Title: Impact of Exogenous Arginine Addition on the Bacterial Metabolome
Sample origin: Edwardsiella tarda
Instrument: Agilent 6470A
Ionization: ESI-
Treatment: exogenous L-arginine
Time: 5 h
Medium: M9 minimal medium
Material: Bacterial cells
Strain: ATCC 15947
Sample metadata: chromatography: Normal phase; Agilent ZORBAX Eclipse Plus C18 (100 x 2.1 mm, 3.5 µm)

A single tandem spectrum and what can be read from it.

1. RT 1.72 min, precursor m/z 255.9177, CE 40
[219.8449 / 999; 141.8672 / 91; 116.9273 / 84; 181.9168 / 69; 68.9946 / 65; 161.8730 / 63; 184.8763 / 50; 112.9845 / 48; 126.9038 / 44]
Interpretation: Likely inorganic or metal-containing ion. The spectrum may be mixed.
